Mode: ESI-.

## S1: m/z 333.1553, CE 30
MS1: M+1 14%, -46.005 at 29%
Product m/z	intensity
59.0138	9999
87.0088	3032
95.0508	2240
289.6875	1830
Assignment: Best ion formula, uncertain: C15H25O8-. RT = 137 s.
Peaks: 95.0508: C6H7O-; 87.0088: C3H3O3-; 59.0138: C2H3O2-

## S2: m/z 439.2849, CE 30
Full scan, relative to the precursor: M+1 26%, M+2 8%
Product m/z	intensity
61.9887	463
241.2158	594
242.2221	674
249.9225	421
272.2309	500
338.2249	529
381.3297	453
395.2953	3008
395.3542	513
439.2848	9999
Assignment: Best ion formula, uncertain: C28H39O4-. This scan alone may not settle the call. RT = 136 s

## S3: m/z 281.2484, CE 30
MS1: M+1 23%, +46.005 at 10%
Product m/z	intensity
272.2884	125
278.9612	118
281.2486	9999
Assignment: Best ion formula, uncertain: C18H33O2-. This scan alone may not settle the call. RT = 137 s

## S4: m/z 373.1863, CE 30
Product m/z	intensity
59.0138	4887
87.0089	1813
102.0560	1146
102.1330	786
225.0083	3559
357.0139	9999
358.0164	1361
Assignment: Best ion formula, uncertain: C18H29O8-. This scan alone may not settle the call. Some main peaks are unassigned, so the spectrum may be mixed. The spectrum may be mixed. RT = 137 s

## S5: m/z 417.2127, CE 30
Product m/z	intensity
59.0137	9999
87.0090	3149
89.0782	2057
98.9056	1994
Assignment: Ion formula C20H33O9-; adduct and structure open. This scan alone may not settle the call. The spectrum may be mixed. RT = 136 s.
Peaks: 87.0090: C3H3O3-; 59.0137: C2H3O2-

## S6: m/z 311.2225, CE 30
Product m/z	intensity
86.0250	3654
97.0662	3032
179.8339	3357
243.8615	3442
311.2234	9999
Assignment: Best ion formula, uncertain: C18H31O4-. This scan alone may not settle the call. The spectrum may be mixed. RT = 136 s

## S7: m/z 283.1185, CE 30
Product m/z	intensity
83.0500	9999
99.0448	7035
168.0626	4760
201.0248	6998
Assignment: Best ion formula, uncertain: C14H19O6-. This scan alone may not settle the call. The spectrum may be mixed. RT = 136 s.
Peaks: 99.0448: C5H7O2-; 83.0500: C5H7O-

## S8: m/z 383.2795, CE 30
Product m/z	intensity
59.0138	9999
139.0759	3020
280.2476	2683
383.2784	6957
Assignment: Best ion formula, uncertain: C22H39O5-. The spectrum may be mixed. RT = 137 s.
Peaks: 383.2784: precursor; 139.0759: C8H11O2-; 59.0138: C2H3O2-

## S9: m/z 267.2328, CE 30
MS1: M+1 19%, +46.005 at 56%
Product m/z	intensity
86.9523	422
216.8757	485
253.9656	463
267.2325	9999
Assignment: Best ion formula, uncertain: C17H31O2-. This scan alone may not settle the call. RT = 136 s

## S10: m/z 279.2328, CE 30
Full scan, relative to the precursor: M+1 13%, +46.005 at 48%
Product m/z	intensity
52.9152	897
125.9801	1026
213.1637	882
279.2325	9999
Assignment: Best ion formula, uncertain: C18H31O2-. Another ion of the same compound would help confirm this. RT = 136 s

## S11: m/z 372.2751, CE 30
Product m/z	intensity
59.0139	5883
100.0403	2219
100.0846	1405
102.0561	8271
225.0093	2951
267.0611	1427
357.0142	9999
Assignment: Best ion formula, uncertain: C20H38NO5-. This scan alone may not settle the call. The spectrum may be mixed. RT = 137 s.
Peaks: 102.0561: C4H8NO2-; 100.0403: C4H6NO2-; 59.0139: C2H3O2-

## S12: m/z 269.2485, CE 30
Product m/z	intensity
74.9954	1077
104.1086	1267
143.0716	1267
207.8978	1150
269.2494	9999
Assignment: Ion formula C17H33O2-; adduct and structure open. This scan alone may not settle the call. The spectrum may be mixed. RT = 136 s

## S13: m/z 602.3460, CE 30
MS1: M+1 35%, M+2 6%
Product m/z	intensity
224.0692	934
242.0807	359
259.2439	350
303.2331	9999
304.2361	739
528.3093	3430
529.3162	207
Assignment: Likely the lipid LPC 20:4 (C28H50NO7P, [M+CH3COO]-). RT = 137 s.
Peaks: 528.3093: C27H47NO7P-; 303.2331: C20H31O2-; 224.0692: C7H15NO5P-

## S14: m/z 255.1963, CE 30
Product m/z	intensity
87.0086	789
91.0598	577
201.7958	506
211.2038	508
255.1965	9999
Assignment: Best ion formula, uncertain: C15H27O3-. The spectrum may be mixed. RT = 136 s

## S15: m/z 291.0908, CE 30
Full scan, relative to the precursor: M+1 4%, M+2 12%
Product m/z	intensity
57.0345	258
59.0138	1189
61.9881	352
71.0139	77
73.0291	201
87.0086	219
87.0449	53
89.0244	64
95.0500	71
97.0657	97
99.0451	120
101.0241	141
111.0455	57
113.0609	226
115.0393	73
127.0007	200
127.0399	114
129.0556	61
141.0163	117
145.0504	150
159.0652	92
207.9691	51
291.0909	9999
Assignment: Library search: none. Formula candidates: C12H19O6S- 0.14. RT = 136 s

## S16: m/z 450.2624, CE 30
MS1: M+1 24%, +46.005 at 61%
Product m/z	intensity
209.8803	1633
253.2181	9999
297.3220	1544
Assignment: Likely the lipid LPE 16:1 (C21H42NO7P, [M-H]-). RT = 136 s.
Peaks: 253.2181: C16H29O2-

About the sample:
Source: Caenorhabditis elegans
MS platform: Thermo Orbitrap ID-X Tribrid
Preparation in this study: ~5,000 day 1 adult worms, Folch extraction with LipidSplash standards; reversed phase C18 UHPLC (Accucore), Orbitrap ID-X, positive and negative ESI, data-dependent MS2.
Sample metadata: time: day 1 adult; medium: NGM plates with OP50, 51 mM NaCl; method: negative mode lipidomics, C18; material: whole worms (day 1 adults); genotype: wild type
Dataset: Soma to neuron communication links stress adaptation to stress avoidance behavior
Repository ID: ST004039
